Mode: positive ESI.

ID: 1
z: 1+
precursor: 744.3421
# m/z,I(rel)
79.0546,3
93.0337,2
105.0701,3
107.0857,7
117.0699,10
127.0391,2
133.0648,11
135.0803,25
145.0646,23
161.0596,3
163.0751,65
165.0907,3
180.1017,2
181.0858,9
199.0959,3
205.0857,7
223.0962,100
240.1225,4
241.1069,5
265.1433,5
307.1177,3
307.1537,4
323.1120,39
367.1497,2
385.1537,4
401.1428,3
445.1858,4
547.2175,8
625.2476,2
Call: C35H54NO16+; most likely C35H50O16 as [M+NH4]+. No structure assigned. A better scan would help confirm this. Confidence 0.81. RT = 5.3 min.
Peak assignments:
- 107.0857: C8H11+
- 117.0699: C9H9+
- 133.0648: C9H9O+
- 135.0803: C9H11O+
- 145.0646: C10H9O+
- 163.0751: C10H11O2+
- 181.0858: C10H13O3+
- 205.0857: C12H13O3+
- 223.0962: C12H15O4+
- 241.1069: C12H17O5+
- 265.1433: C15H21O4+
- 307.1537: C17H23O5+
- 323.1120: C16H19O7+
- 445.1858: C24H29O8+

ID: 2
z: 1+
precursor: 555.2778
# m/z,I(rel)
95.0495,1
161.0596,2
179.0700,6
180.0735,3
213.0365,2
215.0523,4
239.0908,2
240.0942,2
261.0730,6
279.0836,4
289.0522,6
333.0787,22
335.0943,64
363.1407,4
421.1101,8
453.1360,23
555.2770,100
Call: Tentative composition C26H44NaO11+. A better scan would help confirm this. Confidence 0.68. RT = 5.3 min.
Peak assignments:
- 215.0523: C7H12NaO6+
- 261.0730: C12H14NaO5+
- 279.0836: C12H16NaO6+
- 289.0522: C9H14NaO9+
- 333.0787: C11H18NaO10+
- 335.0943: C11H20NaO10+
- 363.1407: C17H24NaO7+
- 555.2770: C26H44NaO11+ precursor

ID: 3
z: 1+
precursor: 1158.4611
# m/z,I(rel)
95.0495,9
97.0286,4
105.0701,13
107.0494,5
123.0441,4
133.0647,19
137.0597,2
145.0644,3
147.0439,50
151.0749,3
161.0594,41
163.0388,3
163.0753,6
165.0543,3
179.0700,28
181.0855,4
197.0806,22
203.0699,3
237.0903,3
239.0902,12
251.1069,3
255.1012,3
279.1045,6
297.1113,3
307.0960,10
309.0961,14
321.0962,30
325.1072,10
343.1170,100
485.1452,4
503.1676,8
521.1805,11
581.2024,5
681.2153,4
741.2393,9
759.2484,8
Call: By mass alone: 105.0701 C8H9+, 95.0495 C6H7O+. RT = 5.4 min

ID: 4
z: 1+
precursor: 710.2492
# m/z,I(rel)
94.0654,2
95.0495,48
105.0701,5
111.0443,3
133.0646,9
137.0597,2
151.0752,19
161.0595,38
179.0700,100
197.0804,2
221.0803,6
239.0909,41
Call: Tentative composition C29H44NO19+. Confidence 0.67. RT = 5.3 min.
Peak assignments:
- 95.0495: C6H7O+
- 105.0701: C8H9+
- 133.0646: C9H9O+
- 151.0752: C9H11O2+
- 221.0803: C12H13O4+
- 239.0909: C12H15O5+

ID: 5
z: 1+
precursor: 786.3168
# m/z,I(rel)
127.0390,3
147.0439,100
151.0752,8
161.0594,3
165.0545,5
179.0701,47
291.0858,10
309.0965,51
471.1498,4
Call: C36H52NO18+; most likely C36H48O18 as [M+NH4]+. No structure assigned. Confidence 0.82. RT = 5.4 min.
Candidates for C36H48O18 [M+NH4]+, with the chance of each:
- CCCCOC1C=C(CO)C2C(OC3OC(CO)C(O)C(OC4OC(COC(=O)C=Cc5ccc(O)cc5)C(O)C(O)C4O)C3O)OC=C(C(=O)OC)C12 (0.14)
- not listed (0.86)
Peak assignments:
- 147.0439: C9H7O2+
- 151.0752: C9H11O2+
- 165.0545: C9H9O3+
- 291.0858: C15H15O6+
- 309.0965: C15H17O7+

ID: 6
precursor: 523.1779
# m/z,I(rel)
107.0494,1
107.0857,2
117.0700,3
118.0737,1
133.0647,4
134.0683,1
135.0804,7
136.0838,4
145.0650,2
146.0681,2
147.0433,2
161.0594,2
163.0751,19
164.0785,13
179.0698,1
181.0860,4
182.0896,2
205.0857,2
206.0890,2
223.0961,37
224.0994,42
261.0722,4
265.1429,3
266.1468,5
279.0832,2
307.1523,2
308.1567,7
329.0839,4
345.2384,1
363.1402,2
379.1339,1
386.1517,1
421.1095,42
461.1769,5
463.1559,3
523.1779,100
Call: C23H32NaO12+; most likely C23H32O12 as [M+Na]+. No structure assigned. Class: Prenol lipids. A better scan would help confirm this. Confidence 0.90. RT = 5.4 min.
Peak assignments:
- 117.0700: C9H9+
- 133.0647: C9H9O+
- 135.0804: C9H11O+
- 145.0650: C10H9O+
- 147.0433: C9H7O2+
- 163.0751: C10H11O2+
- 181.0860: C10H13O3+
- 205.0857: C12H13O3+
- 223.0961: C12H15O4+
- 265.1429: C15H21O4+
- 307.1523: C15H24NaO5+
- 329.0839: C12H18NaO9+
- 421.1095: C18H22NaO10+
- 523.1779: C23H32NaO12+ precursor

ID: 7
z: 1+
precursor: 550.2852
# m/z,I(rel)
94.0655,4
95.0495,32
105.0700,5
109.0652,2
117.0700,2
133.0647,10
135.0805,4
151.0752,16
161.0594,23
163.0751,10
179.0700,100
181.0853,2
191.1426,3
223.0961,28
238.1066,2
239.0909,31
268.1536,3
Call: C25H44NO12+; most likely C25H40O12 as [M+NH4]+. No structure assigned. Confidence 0.81. RT = 5.3 min.
Peak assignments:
- 95.0495: C6H7O+
- 105.0700: C8H9+
- 133.0647: C9H9O+
- 135.0805: C9H11O+
- 151.0752: C9H11O2+
- 163.0751: C10H11O2+
- 223.0961: C12H15O4+
- 239.0909: C12H15O5+

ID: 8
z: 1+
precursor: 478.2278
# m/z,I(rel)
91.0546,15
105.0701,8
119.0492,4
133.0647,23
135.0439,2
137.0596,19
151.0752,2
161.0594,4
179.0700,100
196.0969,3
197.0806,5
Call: C21H36NO11+; most likely C21H32O11 as [M+NH4]+. No structure assigned. Confidence 0.87. RT = 5.4 min.
Peak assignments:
- 91.0546: C7H7+
- 105.0701: C8H9+
- 133.0647: C9H9O+
- 137.0596: C8H9O2+
- 197.0806: C10H13O4+

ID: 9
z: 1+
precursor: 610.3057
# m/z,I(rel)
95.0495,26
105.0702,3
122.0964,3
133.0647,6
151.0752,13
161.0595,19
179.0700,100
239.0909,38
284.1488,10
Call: C27H48NO14+; most likely C27H44O14 as [M+NH4]+. No structure assigned. Confidence 0.75. RT = 5.2 min.
Peak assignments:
- 95.0495: C6H7O+
- 133.0647: C9H9O+
- 151.0752: C9H11O2+
- 239.0909: C12H15O5+
- 284.1488: C14H22NO5+

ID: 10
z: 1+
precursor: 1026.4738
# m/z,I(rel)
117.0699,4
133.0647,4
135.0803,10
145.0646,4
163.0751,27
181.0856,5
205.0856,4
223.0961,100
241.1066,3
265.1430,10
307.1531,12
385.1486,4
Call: Tentatively CC(=O)OCC1(O)CCC2C(COC3OC(CO)C(O)C(O)C3O)=COC(OC(=O)CC(C)C)C21 or a related isomer (C23H36O12, [2M+NH4]+). Class: Prenol lipids. Another ion of the same compound would help confirm this. Confidence 0.51. RT = 5.3 min.
Peak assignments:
- 135.0803: C9H11O+
- 163.0751: C10H11O2+
- 181.0856: C10H13O3+
- 223.0961: C12H15O4+
- 265.1430: C15H21O4+

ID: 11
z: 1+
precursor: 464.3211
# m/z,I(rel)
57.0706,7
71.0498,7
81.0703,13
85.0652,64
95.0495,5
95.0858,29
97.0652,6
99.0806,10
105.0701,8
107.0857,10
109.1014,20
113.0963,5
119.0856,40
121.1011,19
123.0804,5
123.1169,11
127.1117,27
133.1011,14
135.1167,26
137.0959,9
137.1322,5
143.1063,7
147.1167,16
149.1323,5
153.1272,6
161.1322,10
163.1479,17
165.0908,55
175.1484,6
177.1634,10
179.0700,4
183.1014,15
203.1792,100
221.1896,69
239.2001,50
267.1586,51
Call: C23H46NO8+; most likely C23H42O8 as [M+NH4]+. No structure assigned. A better scan would help confirm this. Confidence 0.85. RT = 5.2 min.
Peak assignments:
- 57.0706: C4H9+
- 71.0498: C4H7O+
- 81.0703: C6H9+
- 85.0652: C5H9O+
- 95.0495: C6H7O+
- 95.0858: C7H11+
- 97.0652: C6H9O+
- 99.0806: C6H11O+
- 105.0701: C8H9+
- 107.0857: C8H11+
- 109.1014: C8H13+
- 113.0963: C7H13O+
- 119.0856: C9H11+
- 121.1011: C9H13+
- 123.0804: C8H11O+
- 123.1169: C9H15+
- 127.1117: C8H15O+
- 133.1011: C10H13+
- 135.1167: C10H15+
- 137.0959: C9H13O+
- 137.1322: C10H17+
- 143.1063: C8H15O2+
- 147.1167: C11H15+
- 149.1323: C11H17+
- 153.1272: C10H17O+
- 161.1322: C12H17+
- 163.1479: C12H19+
- 165.0908: C10H13O2+
- 175.1484: C13H19+
- 177.1634: C13H21+
- 183.1014: C10H15O3+
- 203.1792: C15H23+
- 221.1896: C15H25O+
- 239.2001: C15H27O2+

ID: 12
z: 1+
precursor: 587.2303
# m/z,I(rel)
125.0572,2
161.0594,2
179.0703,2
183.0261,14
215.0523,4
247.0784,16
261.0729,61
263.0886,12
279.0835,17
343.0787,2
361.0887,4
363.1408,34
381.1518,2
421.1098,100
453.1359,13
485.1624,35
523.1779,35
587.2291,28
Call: C25H40NaO14+; most likely C25H40O14 as [M+Na]+. No structure assigned. Class: Prenol lipids. Confidence 0.97. RT = 5.2 min.
Peak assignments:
- 183.0261: C6H8NaO5+
- 247.0784: C8H16NaO7+
- 261.0729: C12H14NaO5+
- 263.0886: C12H16NaO5+
- 279.0835: C12H16NaO6+
- 363.1408: C17H24NaO7+
- 453.1359: C19H26NaO11+
- 485.1624: C20H30NaO12+
- 587.2291: C25H40NaO14+ precursor

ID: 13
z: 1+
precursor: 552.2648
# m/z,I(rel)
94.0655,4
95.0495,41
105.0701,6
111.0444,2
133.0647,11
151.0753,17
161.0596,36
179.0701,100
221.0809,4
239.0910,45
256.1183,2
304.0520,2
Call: Tentative composition C24H42NO13+. Confidence 0.88. RT = 5.2 min.
Peak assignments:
- 95.0495: C6H7O+
- 105.0701: C8H9+
- 133.0647: C9H9O+
- 151.0753: C9H11O2+
- 239.0910: C12H15O5+

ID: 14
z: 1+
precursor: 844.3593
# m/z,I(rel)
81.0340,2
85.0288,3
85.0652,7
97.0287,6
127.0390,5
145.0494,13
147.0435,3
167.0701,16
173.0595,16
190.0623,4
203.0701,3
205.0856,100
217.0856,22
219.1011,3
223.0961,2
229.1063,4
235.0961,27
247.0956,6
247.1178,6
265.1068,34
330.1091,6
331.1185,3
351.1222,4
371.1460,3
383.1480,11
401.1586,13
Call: By mass alone: 127.0390 C6H7O3+, 97.0287 C5H5O2+, 85.0652 C5H9O+. RT = 5.2 min

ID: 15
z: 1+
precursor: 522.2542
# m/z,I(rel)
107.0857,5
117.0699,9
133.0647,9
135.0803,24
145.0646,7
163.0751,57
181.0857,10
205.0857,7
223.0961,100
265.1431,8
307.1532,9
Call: Tentatively CC(=O)OCC1(O)CCC2C(COC3OC(CO)C(O)C(O)C3O)=COC(OC(=O)CC(C)C)C21 or a related isomer (C23H36O12, [M+NH4]+). Confidence 0.52. RT = 5.3 min.
Peak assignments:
- 107.0857: C8H11+
- 117.0699: C9H9+
- 133.0647: C9H9O+
- 135.0803: C9H11O+
- 145.0646: C10H9O+
- 163.0751: C10H11O2+
- 181.0857: C10H13O3+
- 205.0857: C12H13O3+
- 223.0961: C12H15O4+
- 265.1431: C15H21O4+

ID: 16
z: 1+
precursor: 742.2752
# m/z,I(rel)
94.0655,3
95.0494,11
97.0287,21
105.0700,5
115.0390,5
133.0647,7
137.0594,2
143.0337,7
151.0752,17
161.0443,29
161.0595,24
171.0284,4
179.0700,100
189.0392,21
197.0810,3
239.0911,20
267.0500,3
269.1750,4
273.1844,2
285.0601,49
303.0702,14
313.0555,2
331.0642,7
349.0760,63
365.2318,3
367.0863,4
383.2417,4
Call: Tentative composition C30H48NO20+. Confidence 0.61. RT = 5.2 min.
Peak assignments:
- 95.0494: C6H7O+
- 97.0287: C5H5O2+
- 105.0700: C8H9+
- 115.0390: C5H7O3+
- 133.0647: C9H9O+
- 143.0337: C6H7O4+
- 151.0752: C9H11O2+
- 161.0443: C6H9O5+
- 189.0392: C7H9O6+
- 239.0911: C12H15O5+
- 285.0601: C12H13O8+
- 349.0760: C13H17O11+
- 367.0863: C13H19O12+

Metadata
Species: Viburnum dentatum
MS platform: Orbitrap Fusion
Material: leaf
Setting: botanical garden, adult live plants
Title: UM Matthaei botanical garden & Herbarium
Tags: Plant peptides
